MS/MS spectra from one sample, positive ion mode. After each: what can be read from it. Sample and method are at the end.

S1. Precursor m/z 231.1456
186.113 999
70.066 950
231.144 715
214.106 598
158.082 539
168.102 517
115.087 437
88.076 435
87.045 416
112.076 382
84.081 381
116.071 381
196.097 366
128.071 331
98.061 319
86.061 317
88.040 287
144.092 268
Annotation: Tentative composition C9H19N4O3+. This spectrum alone may not be enough to confirm it. Elutes at 48 s.
Assigned peaks: m/z 70.066 C4H8N+; m/z 84.081 C5H10N+; m/z 86.061 C4H8NO+; m/z 87.045 C4H7O2+; m/z 88.040 C3H6NO2+; m/z 88.076 C4H10NO+; m/z 98.061 C5H8NO+; m/z 112.076 C6H10NO+; m/z 115.087 C5H11N2O+; m/z 116.071 C5H10NO2+; m/z 128.071 C6H10NO2+; m/z 158.082 C7H12NO3+ loss of C2H7N3

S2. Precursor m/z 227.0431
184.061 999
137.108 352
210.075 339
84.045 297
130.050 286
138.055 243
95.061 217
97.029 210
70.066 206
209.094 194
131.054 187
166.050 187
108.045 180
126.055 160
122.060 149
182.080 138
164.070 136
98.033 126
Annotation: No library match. Formula: undetermined. By mass alone: 166.050 C8H8NO3+, 130.050 C5H8NO3+, 108.045 C6H6NO+, 97.029 C5H5O2+, 84.045 C4H6NO+, 70.066 C4H8N+. Commonly read as 84.045 (glutamate or glutamine fragment), 70.066 (proline immonium), though other structures fit. Elutes at 48 s.

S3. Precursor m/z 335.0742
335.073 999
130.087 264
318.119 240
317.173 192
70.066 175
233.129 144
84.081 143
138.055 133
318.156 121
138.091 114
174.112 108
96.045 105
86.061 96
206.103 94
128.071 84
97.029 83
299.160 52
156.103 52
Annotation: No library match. Formula: undetermined. By mass alone: 156.103 C8H14NO2+, 138.055 C7H8NO2+, 130.087 C6H12NO2+, 128.071 C6H10NO2+, 97.029 C5H5O2+, 96.045 C5H6NO+, 86.061 C4H8NO+, 84.081 C5H10N+, 70.066 C4H8N+. Commonly read as 84.081 (lysine or pipecolate immonium), 70.066 (proline immonium), though other structures fit. Elutes at 48 s.

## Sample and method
Organism: Cyrtopodium glutiniferum
Mass spectrometer: Q Exactive Plus
Preparation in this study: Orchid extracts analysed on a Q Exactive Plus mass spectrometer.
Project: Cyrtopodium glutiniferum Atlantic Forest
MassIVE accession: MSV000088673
